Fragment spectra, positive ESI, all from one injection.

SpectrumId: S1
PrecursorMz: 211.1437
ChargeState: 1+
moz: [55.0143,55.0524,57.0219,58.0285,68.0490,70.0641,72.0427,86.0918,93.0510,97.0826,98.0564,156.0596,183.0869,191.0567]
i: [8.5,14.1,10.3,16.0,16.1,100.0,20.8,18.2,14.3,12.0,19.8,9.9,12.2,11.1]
ion: [null,null,null,"C2H4NO+","C4H6N+","C4H8N+","C3H6NO+",null,null,null,null,null,null,null]
Call: Likely formula C11H18N2O2 ([M+H]+, ion C11H19N2O2+). Class: Carboxylic acids and derivatives. Estimated probability 0.85. tR 1.2 min.
Chance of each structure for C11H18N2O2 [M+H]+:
  Cyclo(proline-leucine), CC(C)CC1NC(=O)C2CCCN2C1=O 34%
  other 66%

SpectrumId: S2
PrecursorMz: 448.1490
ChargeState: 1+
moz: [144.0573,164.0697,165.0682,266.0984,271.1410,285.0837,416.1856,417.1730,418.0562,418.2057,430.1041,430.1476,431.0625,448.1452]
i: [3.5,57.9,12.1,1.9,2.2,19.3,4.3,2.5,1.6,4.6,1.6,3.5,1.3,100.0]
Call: Tentative formulas, best first: C22H27NO7P+, score 0.36. tR 1.2 min.

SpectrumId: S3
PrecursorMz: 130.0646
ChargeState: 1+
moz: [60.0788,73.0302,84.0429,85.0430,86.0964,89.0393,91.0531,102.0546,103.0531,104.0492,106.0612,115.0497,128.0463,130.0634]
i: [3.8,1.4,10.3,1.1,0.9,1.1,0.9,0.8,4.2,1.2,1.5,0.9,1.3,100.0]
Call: Best ion formula, uncertain: C9H8N+. tR 1.2 min.

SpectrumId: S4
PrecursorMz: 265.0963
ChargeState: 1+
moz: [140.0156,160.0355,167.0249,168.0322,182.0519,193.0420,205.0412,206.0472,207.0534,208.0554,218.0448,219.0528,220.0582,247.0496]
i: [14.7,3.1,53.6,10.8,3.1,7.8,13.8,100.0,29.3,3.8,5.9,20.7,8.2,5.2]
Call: [M+H]+ of C16H12N2O2; best candidate, uncertain: Perlolyrine, OCc1ccc(-c2nccc3c2[nH]c2ccccc23)o1. A better scan would help confirm this. Estimated probability 0.69. tR 1.3 min.
Chance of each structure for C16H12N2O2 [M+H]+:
  Perlolyrine, OCc1ccc(-c2nccc3c2[nH]c2ccccc23)o1 69%
  other 31%

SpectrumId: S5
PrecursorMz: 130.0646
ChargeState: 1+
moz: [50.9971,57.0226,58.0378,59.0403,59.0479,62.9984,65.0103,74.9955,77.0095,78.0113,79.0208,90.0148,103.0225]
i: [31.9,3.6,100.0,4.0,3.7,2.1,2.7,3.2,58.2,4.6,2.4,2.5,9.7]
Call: The ion is C9H8N+. A better scan would help confirm this. Much of the strong signal is not assigned to this ion. tR 1.3 min.

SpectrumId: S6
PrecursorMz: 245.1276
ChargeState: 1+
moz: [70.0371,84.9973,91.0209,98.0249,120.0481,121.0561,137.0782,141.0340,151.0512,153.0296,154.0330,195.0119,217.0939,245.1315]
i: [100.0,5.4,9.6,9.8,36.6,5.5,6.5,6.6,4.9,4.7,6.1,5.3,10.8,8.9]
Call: Best ion formula, uncertain: C14H17N2O2+. A better scan would help confirm this. tR 1.3 min.

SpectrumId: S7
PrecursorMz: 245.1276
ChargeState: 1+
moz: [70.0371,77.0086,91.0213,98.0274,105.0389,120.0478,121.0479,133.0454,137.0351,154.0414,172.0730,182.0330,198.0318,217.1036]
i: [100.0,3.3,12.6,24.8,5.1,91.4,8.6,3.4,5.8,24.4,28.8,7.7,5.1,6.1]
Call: Best ion formula, uncertain: C14H17N2O2+. A better scan would help confirm this. Much of the strong signal is not assigned to this ion. tR 1.3 min.

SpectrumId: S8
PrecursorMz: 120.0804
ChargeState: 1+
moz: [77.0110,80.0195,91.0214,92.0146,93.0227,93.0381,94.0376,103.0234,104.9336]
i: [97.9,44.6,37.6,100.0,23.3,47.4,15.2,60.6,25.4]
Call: Best ion formula, uncertain: C8H10N+. A better scan would help confirm this. tR 1.3 min.

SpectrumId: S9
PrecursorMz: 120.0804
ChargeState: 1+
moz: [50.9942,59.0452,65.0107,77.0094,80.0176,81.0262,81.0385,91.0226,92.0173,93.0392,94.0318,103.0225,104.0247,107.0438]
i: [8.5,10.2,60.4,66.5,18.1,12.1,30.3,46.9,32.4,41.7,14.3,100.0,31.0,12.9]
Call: Best ion formula, uncertain: C8H10N+. A better scan would help confirm this. Much of the strong signal is not assigned to this ion. tR 1.3 min.

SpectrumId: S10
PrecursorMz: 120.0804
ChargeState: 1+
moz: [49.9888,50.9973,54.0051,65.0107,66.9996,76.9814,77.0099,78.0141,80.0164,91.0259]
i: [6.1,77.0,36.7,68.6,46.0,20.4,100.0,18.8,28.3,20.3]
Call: Best ion formula, uncertain: C8H10N+. A better scan would help confirm this. Much of the strong signal is not assigned to this ion. tR 1.3 min.

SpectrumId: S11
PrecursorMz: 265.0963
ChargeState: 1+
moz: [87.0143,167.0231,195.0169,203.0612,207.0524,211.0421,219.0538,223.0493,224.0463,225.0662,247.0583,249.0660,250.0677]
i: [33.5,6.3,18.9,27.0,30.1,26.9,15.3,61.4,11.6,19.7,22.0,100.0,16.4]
ion: [null,null,null,null,null,null,null,"C13H7N2O2+ (C3H6 lost)",null,"C13H9N2O2+ (C3H4 lost)",null,"C15H9N2O2+ (CH4 lost)",null]
Call: Likely formula C16H12N2O2 ([M+H]+, ion C16H13N2O2+). A better scan would help confirm this. Estimated probability 0.71. tR 1.3 min.
Chance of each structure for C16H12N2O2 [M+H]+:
  Perlolyrine, OCc1ccc(-c2nccc3c2[nH]c2ccccc23)o1 14%
  other 86%

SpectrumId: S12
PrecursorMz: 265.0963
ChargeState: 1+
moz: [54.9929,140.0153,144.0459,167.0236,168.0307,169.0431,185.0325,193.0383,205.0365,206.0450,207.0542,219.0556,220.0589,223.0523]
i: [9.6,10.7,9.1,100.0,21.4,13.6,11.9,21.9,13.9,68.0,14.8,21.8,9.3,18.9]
ion: [null,null,null,null,null,null,null,null,null,null,"C13H7N2O+ (C3H6O lost)",null,null,null]
Call: [M+H]+ of C16H12N2O2; best candidate, uncertain: Perlolyrine, OCc1ccc(-c2nccc3c2[nH]c2ccccc23)o1. A better scan would help confirm this. Estimated probability 0.69. tR 1.3 min.
Chance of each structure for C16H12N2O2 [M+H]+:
  Perlolyrine, OCc1ccc(-c2nccc3c2[nH]c2ccccc23)o1 69%
  other 31%

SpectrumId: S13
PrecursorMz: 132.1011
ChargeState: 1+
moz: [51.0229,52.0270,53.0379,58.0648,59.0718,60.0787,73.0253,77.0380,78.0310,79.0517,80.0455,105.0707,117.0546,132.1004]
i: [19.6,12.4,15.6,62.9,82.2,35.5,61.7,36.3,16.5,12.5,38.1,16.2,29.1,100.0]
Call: Likely formula C6H13NO2 ([M+H]+, ion C6H14NO2+). tR 1.3 min.

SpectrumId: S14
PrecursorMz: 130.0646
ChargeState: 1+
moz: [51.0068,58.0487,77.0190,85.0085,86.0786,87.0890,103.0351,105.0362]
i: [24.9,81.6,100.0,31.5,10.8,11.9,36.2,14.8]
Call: The ion is C9H8N+. A better scan would help confirm this. tR 1.3 min.

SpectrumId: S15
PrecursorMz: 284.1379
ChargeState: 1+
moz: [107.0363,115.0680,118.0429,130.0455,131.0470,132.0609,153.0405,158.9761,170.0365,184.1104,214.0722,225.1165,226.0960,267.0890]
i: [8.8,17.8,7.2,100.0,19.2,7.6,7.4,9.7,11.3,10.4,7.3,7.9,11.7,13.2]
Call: The ion is C16H18N3O2+. A better scan would help confirm this. tR 1.3 min.

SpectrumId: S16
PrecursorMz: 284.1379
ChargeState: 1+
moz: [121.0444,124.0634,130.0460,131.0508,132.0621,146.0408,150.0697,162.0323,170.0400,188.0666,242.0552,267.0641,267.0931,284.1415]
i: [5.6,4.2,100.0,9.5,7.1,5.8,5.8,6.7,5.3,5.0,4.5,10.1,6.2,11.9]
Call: The ion is C16H18N3O2+. A better scan would help confirm this. Much of the strong signal is not assigned to this ion. tR 1.3 min.

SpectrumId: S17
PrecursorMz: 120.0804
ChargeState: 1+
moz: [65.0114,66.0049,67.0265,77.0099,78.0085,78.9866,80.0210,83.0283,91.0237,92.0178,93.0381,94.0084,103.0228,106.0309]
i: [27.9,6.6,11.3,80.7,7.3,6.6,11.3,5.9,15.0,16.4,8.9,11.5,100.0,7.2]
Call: Best ion formula, uncertain: C8H10N+. A better scan would help confirm this. Much of the strong signal is not assigned to this ion. tR 1.4 min.

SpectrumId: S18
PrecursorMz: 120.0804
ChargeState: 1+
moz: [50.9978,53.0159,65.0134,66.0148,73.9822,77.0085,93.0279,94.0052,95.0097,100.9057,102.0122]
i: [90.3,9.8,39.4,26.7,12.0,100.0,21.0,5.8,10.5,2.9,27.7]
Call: Best ion formula, uncertain: C8H10N+. A better scan would help confirm this. Much of the strong signal is not assigned to this ion. tR 1.4 min.

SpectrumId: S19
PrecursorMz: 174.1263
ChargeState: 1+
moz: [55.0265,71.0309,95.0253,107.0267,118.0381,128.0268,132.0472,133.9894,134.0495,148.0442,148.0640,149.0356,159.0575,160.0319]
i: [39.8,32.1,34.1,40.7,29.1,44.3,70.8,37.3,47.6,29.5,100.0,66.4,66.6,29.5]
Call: Best ion formula, uncertain: C12H16N+. A better scan would help confirm this. Much of the strong signal is not assigned to this ion. tR 1.4 min.

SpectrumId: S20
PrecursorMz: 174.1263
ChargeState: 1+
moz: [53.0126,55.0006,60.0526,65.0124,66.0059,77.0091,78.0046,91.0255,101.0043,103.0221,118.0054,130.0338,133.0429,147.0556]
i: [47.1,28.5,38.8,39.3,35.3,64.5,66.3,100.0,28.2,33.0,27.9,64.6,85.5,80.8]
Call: Best ion formula, uncertain: C12H16N+. A better scan would help confirm this. Much of the strong signal is not assigned to this ion. tR 1.4 min.

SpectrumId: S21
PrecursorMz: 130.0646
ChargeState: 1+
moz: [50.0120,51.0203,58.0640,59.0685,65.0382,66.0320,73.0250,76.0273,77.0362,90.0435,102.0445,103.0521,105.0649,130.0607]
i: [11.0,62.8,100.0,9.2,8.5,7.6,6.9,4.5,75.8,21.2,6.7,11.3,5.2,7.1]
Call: The ion is C9H8N+. A better scan would help confirm this. Much of the strong signal is not assigned to this ion. tR 1.5 min.

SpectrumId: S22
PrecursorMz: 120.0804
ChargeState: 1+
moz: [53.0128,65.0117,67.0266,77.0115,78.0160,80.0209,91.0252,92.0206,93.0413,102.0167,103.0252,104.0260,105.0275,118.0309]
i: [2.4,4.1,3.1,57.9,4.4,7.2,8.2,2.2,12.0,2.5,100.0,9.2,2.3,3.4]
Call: Best ion formula, uncertain: C8H10N+. Much of the strong signal is not assigned to this ion. tR 1.5 min.

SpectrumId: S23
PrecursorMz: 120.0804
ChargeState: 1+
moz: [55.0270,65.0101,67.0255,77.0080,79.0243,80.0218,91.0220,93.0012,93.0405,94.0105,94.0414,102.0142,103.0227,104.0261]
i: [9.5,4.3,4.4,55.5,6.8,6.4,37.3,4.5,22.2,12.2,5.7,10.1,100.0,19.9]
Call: Best ion formula, uncertain: C8H10N+. Much of the strong signal is not assigned to this ion. tR 1.5 min.

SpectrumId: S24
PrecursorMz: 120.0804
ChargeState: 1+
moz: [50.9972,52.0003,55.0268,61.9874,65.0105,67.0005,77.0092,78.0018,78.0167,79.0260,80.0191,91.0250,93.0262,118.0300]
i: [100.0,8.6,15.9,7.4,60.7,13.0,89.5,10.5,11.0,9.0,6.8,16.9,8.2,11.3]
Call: Best ion formula, uncertain: C8H10N+. A better scan would help confirm this. Much of the strong signal is not assigned to this ion. tR 1.5 min.

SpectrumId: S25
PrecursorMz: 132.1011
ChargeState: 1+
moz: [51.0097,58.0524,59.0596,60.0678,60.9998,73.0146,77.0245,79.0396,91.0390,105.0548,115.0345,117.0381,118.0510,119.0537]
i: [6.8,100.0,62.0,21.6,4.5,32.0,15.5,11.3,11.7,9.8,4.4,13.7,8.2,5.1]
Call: Best ion formula, uncertain: C6H14NO2+. Much of the strong signal is not assigned to this ion. tR 1.5 min.

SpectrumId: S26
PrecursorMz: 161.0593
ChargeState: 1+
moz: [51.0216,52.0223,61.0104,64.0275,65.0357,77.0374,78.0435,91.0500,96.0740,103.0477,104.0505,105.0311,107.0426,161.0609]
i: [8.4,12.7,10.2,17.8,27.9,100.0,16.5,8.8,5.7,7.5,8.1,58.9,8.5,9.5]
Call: Likely formula C10H8O2 ([M+H]+, ion C10H9O2+). Much of the strong signal is not assigned to this ion. tR 1.6 min.

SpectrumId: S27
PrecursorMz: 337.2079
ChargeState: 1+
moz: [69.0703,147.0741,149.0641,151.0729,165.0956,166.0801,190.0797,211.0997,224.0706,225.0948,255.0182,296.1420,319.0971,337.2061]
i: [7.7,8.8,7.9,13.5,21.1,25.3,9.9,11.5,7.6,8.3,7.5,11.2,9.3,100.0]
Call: By mass alone: 69.0703 C5H9+. tR 1.6 min.

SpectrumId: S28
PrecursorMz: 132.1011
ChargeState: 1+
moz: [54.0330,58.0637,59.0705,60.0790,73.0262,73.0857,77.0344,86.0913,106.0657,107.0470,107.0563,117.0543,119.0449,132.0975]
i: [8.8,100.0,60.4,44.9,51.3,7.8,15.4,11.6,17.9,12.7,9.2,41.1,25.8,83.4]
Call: By mass alone: 60.0790 C3H10N+, 58.0637 C3H8N+. tR 1.6 min.

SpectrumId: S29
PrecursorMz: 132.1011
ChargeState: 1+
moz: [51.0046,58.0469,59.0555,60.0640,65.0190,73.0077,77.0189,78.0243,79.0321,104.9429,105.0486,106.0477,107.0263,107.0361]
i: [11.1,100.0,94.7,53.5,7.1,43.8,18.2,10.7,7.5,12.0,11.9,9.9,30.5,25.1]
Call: The ion is C6H14NO2+. A better scan would help confirm this. Much of the strong signal is not assigned to this ion. tR 1.6 min.

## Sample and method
Species: Antarctic bacteria
Mass spectrometer: Agilent QTOF
Preparation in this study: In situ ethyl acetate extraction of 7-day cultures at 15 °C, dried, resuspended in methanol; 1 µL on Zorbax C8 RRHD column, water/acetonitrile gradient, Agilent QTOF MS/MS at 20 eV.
Treatment: untreated control
Medium: YES
Dataset: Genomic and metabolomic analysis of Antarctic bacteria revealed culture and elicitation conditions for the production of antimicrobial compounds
